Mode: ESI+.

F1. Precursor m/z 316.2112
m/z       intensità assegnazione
316.2116  1.000     precursor
313.2906  0.046
216.1231  0.812     C10H18NO4+ loss of C6H12O
199.1809  0.086
176.0919  0.213     C7H14NO4+ loss of C9H16O
159.0650  0.177     C7H11O4+ loss of C9H19NO
115.0390  0.057     C5H7O3+
102.0912  0.073     C5H12NO+
99.0435   0.048     C5H7O2+
86.0966   0.170     C5H12N+
85.0649   0.077     C5H9O+
84.0810   0.046     C5H10N+
72.9000   0.037
68.0100   0.038
57.9201   0.033
51.0473   0.035
Annotation: Tentatively COC(=O)CCC(=O)OCCN1C(C)(C)CC(O)CC1(C)C (C16H29NO5, [M+H]+). Retention 1.5 min.
Candidates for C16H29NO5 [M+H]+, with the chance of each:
  COC(=O)CCC(=O)OCCN1C(C)(C)CC(O)CC1(C)C: 0.63
  C=C(CC(=O)OC)OOCCN1C(C)(C)CC(O)CC1(C)C: 0.06
  COC(=O)CCC(=O)OCCN1C(C)(C)CCC(O)C1(C)C: 0.03
  not listed: 0.28

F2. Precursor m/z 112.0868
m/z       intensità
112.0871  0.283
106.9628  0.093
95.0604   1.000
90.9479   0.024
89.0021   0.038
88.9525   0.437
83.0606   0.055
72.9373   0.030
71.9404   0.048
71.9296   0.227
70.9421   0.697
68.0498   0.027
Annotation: Ion formula C5H10N3+; adduct and structure open. May be an in-source fragment. Retention 1.5 min.

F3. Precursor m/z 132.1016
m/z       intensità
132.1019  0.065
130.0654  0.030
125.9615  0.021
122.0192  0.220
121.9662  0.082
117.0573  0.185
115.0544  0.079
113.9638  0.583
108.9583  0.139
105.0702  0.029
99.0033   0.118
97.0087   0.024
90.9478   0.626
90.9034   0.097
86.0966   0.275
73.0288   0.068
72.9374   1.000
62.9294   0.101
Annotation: Ion formula C6H14NO2+; adduct and structure open. Some main peaks are unassigned, so the spectrum may be mixed. Retention 1.5 min.

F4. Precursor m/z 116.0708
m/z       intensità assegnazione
116.0706  0.223     precursor
113.9638  0.053
110.9588  0.058
98.0965   0.051
97.0075   0.056
92.9482   0.218
90.9478   0.053
74.9380   0.321
72.9374   0.110
70.0655   1.000     C4H8N+ pyrrolinium (proline/pyrrolidine immonium)
68.9099   0.025
60.0446   0.024
57.9353   0.077
57.0704   0.070     C4H9+ loss of CHNO2
56.9654   0.070
56.9427   0.043
56.9356   0.026
55.9348   0.025
Annotation: [M+H]+ of C5H9NO2, probably Proline, O=C(O)C1CCCN1. Class: Carboxylic acids and derivatives. Retention 1.6 min.
Candidates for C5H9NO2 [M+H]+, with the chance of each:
  Proline, O=C(O)C1CCCN1: 0.85
  not listed: 0.15

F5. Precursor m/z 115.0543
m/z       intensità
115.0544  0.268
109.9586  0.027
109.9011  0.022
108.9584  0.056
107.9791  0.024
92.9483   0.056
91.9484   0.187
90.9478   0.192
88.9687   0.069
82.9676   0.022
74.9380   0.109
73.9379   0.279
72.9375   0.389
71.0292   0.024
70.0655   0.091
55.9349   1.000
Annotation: Reads as inorganic or metal-containing ion. Retention 1.6 min.

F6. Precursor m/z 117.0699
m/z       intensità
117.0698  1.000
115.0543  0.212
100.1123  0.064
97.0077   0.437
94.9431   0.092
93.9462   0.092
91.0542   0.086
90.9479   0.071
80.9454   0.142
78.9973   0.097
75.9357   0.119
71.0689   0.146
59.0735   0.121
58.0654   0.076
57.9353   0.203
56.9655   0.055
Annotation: Ion formula probably C9H9+. Retention 1.6 min.

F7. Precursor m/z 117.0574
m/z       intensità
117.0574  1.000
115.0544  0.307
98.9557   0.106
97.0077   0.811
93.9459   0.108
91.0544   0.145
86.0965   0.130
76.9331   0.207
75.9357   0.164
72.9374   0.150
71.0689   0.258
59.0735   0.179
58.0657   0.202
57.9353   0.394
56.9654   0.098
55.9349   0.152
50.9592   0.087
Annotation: Formula: undetermined. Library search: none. Retention 1.6 min.

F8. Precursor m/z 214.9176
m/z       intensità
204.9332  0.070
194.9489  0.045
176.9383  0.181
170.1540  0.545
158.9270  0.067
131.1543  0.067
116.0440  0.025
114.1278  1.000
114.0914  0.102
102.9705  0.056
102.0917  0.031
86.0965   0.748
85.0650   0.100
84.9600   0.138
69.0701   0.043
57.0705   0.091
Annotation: Formula: undetermined. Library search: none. Retention 1.7 min.

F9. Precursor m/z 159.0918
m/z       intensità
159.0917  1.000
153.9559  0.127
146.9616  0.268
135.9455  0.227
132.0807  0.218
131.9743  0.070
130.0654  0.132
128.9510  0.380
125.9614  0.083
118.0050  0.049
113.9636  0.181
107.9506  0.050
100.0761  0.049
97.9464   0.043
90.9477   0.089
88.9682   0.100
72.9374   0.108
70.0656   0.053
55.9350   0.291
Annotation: Reads as inorganic or metal-containing ion. Retention 1.7 min.

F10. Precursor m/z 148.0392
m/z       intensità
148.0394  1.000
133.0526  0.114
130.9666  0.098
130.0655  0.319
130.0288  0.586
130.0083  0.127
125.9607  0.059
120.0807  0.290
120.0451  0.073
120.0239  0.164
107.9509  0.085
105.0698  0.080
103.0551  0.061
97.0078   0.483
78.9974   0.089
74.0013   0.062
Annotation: C8H6NO2+; most likely C8H5NO2 as [M+H]+. No structure assigned. Retention 1.7 min.

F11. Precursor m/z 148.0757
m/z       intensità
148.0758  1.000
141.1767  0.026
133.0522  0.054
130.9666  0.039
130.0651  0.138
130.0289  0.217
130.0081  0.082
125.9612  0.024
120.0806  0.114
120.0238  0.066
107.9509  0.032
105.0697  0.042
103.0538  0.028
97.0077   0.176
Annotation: C9H10NO+; most likely C9H9NO as [M+H]+. No structure assigned. Retention 1.7 min.

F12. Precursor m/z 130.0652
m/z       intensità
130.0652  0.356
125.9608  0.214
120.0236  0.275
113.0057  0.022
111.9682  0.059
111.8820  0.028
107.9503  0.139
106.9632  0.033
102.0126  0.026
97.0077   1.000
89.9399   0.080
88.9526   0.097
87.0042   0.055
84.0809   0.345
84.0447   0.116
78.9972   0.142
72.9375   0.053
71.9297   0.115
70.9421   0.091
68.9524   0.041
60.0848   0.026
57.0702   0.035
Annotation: Ion formula probably C9H8N+. Some main peaks are unassigned, so the spectrum may be mixed. Retention 1.7 min.

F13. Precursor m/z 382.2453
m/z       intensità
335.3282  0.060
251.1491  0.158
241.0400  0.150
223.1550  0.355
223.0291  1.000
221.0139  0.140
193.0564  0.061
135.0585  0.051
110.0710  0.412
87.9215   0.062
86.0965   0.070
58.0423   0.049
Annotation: Ion formula C18H32N5O4+; adduct and structure open. This scan alone may not settle the call. Some main peaks are unassigned, so the spectrum may be mixed. Retention 1.8 min.

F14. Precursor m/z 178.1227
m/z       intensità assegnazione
178.1214  0.903     precursor
160.0756  1.000
142.8882  0.072
142.0652  0.103
136.0757  0.540     C8H10NO+ loss of C3H6
132.0807  0.355     C9H10N+ loss of C2H6O
132.0445  0.186
119.0492  0.629     C8H7O+ loss of C3H9N
107.0815  0.059
106.0446  0.068
91.0541   0.256     C7H7+ loss of C4H9NO
88.0215   0.057
58.0656   0.285     C3H8N+ loss of C8H8O
Annotation: Ion formula probably C11H16NO+. Retention 1.8 min.
Candidates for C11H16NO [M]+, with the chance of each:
  (2-formylphenyl)methyl-trimethylazanium, C[N+](C)(C)Cc1ccccc1C=O: 0.23
  trimethyl(phenacyl)azanium, C[N+](C)(C)CC(=O)c1ccccc1: 0.07
  not listed: 0.70

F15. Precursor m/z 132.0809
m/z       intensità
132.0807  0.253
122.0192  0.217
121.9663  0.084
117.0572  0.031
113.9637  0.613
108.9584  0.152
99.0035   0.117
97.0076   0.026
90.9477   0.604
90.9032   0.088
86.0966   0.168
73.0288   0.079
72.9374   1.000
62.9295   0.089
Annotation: Ion formula probably C9H10N+. Some main peaks are unassigned, so the spectrum may be mixed. Retention 1.8 min.

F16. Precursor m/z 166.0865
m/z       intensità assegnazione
166.0863  1.000     precursor
148.0757  0.273     C9H10NO+ loss of H2O
142.9670  0.127
120.0810  0.291     C8H10N+ loss of CH2O2
120.0528  0.062
110.0970  0.053     C7H12N+ loss of C2O2
84.9598   0.095
Annotation: C9H12NO2+; most likely C9H11NO2 as [M+H]+. No structure assigned. Retention 1.8 min.

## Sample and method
Source given for the study: environmental samples
Acquired on: Q Exactive
Method: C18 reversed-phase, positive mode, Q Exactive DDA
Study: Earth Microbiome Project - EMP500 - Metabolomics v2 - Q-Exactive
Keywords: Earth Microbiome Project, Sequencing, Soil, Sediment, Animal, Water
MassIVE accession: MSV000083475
